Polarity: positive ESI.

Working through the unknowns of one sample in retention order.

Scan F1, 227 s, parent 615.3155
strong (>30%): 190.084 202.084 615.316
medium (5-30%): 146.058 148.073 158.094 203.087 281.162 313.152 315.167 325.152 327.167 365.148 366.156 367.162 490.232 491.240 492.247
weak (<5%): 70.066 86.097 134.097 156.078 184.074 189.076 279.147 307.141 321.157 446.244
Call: [M+Na]+ of C33H44N4O6; best candidate, uncertain: Urobilinogen, CCC1=C(C)C(Cc2[nH]c(Cc3[nH]c(CC4NC(=O)C(C)=C4CC)c(C)c3CCC(=O)O)c(CCC(=O)O)c2C)NC1=O. Likely class: Tetrapyrroles and derivatives.
Chance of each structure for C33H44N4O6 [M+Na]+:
Urobilinogen, CCC1=C(C)C(Cc2[nH]c(Cc3[nH]c(CC4NC(=O)C(C)=C4CC)c(C)c3CCC(=O)O)c(CCC(=O)O)c2C)NC1=O: 0.64
CCC1=C(C)C(Cc2[nH]c(Cc3[nH]c(CC4NC(=O)C(CC)=C4C)c(C)c3CCC(=O)O)c(CCC(=O)O)c2C)NC1=O: 0.04
other: 0.32
Peak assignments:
86.097 C5H12N+
134.097 C9H12N+
146.058 C7H9NNaO+
148.073 C7H11NNaO+
156.078 C9H11NNa+
158.094 C9H13NNa+
190.084 C9H13NNaO2+
202.084 C10H13NNaO2+
279.147 C16H20N2NaO+
491.240 C28H36NaO6+
615.316 C33H44N4NaO6+ precursor

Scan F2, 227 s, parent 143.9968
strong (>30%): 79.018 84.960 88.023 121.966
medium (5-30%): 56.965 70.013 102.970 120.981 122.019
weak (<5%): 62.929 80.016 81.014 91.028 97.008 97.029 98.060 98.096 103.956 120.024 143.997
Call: Likely inorganic or metal-containing ion. A better scan would help confirm this.

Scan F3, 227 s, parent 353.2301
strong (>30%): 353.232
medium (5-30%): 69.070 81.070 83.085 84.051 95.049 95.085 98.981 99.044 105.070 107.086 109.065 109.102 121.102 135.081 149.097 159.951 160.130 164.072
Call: Ion formula probably C20H33O5+. A better scan would help confirm this.
Peak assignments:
69.070 C5H9+
81.070 C6H9+
83.085 C6H11+
95.049 C6H7O+
95.085 C7H11+
99.044 C5H7O2+
105.070 C8H9+
107.086 C8H11+
109.065 C7H9O+
109.102 C8H13+
121.102 C9H13+
135.081 C9H11O+
353.232 C20H33O5+ precursor

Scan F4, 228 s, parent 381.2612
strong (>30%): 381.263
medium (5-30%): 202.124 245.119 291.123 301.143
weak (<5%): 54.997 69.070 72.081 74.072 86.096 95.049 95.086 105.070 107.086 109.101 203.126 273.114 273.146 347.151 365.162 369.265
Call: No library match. No confident formula. By mass alone: 109.101 C8H13+, 107.086 C8H11+, 105.070 C8H9+, 95.086 C7H11+, 86.096 C5H12N+, 74.072 C2H8N3+, 72.081 C4H10N+, 69.070 C5H9+.

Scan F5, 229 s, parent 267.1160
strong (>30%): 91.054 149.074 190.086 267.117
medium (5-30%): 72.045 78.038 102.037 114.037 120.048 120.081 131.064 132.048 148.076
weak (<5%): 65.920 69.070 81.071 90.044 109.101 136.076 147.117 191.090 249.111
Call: [M+H]+ of C13H18N2O2S; best candidate, uncertain: 3-[(2-phenylacetyl)amino]-N-(2-sulfanylethyl)propanamide, O=C(CCNC(=O)Cc1ccccc1)NCCS.
Chance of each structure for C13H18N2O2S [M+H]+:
3-[(2-phenylacetyl)amino]-N-(2-sulfanylethyl)propanamide, O=C(CCNC(=O)Cc1ccccc1)NCCS: 0.65
other: 0.35
Peak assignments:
72.045 C3H6NO+
78.038 C2H8NS+
91.054 C7H7+
102.037 C4H8NS+
114.037 C5H8NS+
120.048 C4H10NOS+
120.081 C8H10N+
131.064 C5H11N2S+
132.048 C5H10NOS+
148.076 C9H10NO+
149.074 C5H13N2OS+
190.086 C11H12NO2+ (loss of C2H7NS)
267.117 C13H19N2O2S+ precursor

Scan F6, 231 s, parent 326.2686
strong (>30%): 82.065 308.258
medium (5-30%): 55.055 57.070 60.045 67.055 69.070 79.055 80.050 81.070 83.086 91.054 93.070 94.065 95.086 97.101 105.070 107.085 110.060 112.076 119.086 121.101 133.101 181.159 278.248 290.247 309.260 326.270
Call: A weak lead: SPB 19:3;O3, C19H35NO3, [M+H]+.
Peak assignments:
55.055 C4H7+
57.070 C4H9+
60.045 C2H6NO+
67.055 C5H7+
69.070 C5H9+
79.055 C6H7+
80.050 C5H6N+
81.070 C6H9+
82.065 C5H8N+
83.086 C6H11+
91.054 C7H7+
93.070 C7H9+
94.065 C6H8N+
95.086 C7H11+
97.101 C7H13+
105.070 C8H9+
107.085 C8H11+
110.060 C6H8NO+
112.076 C6H10NO+
119.086 C9H11+
121.101 C9H13+
133.101 C10H13+
181.159 C12H21O+
278.248 C18H32NO+ (loss of CH4O2)
290.247 C19H32NO+ (loss of 2 H2O)
308.258 C19H34NO2+ (loss of H2O)
326.270 C19H36NO3+ precursor

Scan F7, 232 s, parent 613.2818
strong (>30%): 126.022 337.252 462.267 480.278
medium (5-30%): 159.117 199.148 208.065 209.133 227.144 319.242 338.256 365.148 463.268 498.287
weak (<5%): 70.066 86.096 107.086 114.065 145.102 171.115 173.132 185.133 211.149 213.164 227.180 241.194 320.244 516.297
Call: Tentatively 3-Sulfocholyltaurine, CC(CCC(=O)NCCS(=O)(=O)O)C1CCC2C3C(O)CC4CC(OS(=O)(=O)O)CCC4(C)C3CC(O)C12C or a related isomer (C26H45NO10S2, [M+NH4]+). Likely class: Steroids and steroid derivatives.
Chance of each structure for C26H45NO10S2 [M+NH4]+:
3-Sulfocholyltaurine, CC(CCC(=O)NCCS(=O)(=O)O)C1CCC2C3C(O)CC4CC(OS(=O)(=O)O)CCC4(C)C3CC(O)C12C: 0.28
CC(CCC(=O)NCCS(=O)(=O)O)C1CCC2C3C(OS(=O)(=O)O)CC4CC(O)CCC4(C)C3CC(O)C12C: 0.14
CC(CCC(=O)NCCS(=O)(=O)O)C1CCC2C3C(O)CC4CC(O)CCC4(C)C3CC(OS(=O)(=O)O)C12C (in silico): 0.03
other: 0.55
Peak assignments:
86.096 C5H12N+
126.022 C2H8NO3S+
159.117 C12H15+
199.148 C15H19+
208.065 C7H14NO4S+
227.144 C16H19O+
227.180 C17H23+
480.278 C22H42NO10+

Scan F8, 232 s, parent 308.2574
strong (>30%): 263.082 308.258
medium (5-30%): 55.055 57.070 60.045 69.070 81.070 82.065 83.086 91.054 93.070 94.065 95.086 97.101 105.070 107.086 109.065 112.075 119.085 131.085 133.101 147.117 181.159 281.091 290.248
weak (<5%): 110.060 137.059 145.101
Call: Composition C19H34NO2+; not identified further. A better scan would help confirm this.
Peak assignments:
55.055 C4H7+
57.070 C4H9+
69.070 C5H9+
81.070 C6H9+
83.086 C6H11+
91.054 C7H7+
93.070 C7H9+
95.086 C7H11+
97.101 C7H13+
105.070 C8H9+
107.086 C8H11+
109.065 C7H9O+
119.085 C9H11+
131.085 C10H11+
133.101 C10H13+
137.059 C8H9O2+
145.101 C11H13+
147.117 C11H15+
181.159 C12H21O+
290.248 C19H32NO+ (loss of H2O)
308.258 C19H34NO2+ precursor

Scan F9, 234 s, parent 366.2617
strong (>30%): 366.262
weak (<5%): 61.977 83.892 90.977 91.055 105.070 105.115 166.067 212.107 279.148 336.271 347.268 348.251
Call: Ion formula probably C19H37NNaO4+. A better scan would help confirm this.

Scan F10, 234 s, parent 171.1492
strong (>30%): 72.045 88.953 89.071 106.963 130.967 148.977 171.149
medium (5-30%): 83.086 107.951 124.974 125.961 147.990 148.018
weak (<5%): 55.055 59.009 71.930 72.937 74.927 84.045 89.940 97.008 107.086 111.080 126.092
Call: Composition C9H19N2O+; not identified further. Much of the strong signal is not assigned to this ion.

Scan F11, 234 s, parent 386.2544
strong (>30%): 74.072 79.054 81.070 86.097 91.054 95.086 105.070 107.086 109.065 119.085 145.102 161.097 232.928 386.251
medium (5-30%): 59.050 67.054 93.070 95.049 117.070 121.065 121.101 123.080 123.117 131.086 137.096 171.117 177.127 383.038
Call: Ion formula probably C20H36NO6+.
Peak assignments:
59.050 C3H7O+
67.054 C5H7+
79.054 C6H7+
81.070 C6H9+
91.054 C7H7+
93.070 C7H9+
95.049 C6H7O+
95.086 C7H11+
105.070 C8H9+
107.086 C8H11+
109.065 C7H9O+
117.070 C9H9+
119.085 C9H11+
121.065 C8H9O+
121.101 C9H13+
123.080 C8H11O+
123.117 C9H15+
131.086 C10H11+
137.096 C9H13O+
145.102 C11H13+
161.097 C11H13O+
171.117 C13H15+
177.127 C12H17O+
386.251 C20H36NO6+ precursor

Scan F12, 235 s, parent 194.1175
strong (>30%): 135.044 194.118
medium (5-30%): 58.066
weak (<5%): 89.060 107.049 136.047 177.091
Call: [M]+ of C11H16NO2; best candidate, uncertain: (4-carboxyphenyl)methyl-trimethylazanium, C[N+](C)(C)Cc1ccc(C(=O)O)cc1.
Chance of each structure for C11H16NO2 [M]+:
(4-carboxyphenyl)methyl-trimethylazanium, C[N+](C)(C)Cc1ccc(C(=O)O)cc1: 0.58
(3-carboxyphenyl)methyl-trimethylazanium, C[N+](C)(C)Cc1cccc(C(=O)O)c1: 0.06
other: 0.36
Peak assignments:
58.066 C3H8N+
107.049 C7H7O+ (loss of C4H9NO)
135.044 C8H7O2+ (loss of C3H9N)
194.118 C11H16NO2+ precursor

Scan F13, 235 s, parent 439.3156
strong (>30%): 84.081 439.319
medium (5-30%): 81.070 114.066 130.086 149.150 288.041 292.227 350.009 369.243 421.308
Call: Ion formula probably C24H43N2O5+.
Chance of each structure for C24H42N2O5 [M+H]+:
COCC(=O)NC1CCC2(C)CCC(C(C)C(=O)N3CCCC3COC)C(O)C2C1C: 0.39
other: 0.61
Peak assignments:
81.070 C6H9+
84.081 C5H10N+
130.086 C6H12NO2+
292.227 C18H30NO2+
421.308 C24H41N2O4+ (loss of H2O)
439.319 C24H43N2O5+ precursor

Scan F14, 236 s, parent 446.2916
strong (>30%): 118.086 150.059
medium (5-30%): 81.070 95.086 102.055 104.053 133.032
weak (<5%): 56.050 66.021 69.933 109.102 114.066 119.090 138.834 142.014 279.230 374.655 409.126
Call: Ion C23H44NO5S+, likely [M+H]+ of C23H43NO5S; structure open. Likely class: Carboxylic acids and derivatives. A better scan would help confirm this.
Peak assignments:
56.050 C3H6N+
81.070 C6H9+
95.086 C7H11+
102.055 C4H8NO2+
104.053 C4H10NS+
118.086 C5H12NO2+
133.032 C5H9O2S+
150.059 C5H12NO2S+

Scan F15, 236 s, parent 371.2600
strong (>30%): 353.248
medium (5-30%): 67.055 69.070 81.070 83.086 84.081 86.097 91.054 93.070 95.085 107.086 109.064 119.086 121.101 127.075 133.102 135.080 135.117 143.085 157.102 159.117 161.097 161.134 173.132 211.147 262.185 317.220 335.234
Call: Ion formula probably C24H35O3+.
Peak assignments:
67.055 C5H7+
69.070 C5H9+
81.070 C6H9+
83.086 C6H11+
91.054 C7H7+
93.070 C7H9+
95.085 C7H11+
107.086 C8H11+
109.064 C7H9O+
119.086 C9H11+
121.101 C9H13+
127.075 C7H11O2+
133.102 C10H13+
135.080 C9H11O+
135.117 C10H15+
143.085 C11H11+
157.102 C12H13+
159.117 C12H15+
161.097 C11H13O+
173.132 C13H17+
353.248 C24H33O2+ (loss of H2O)
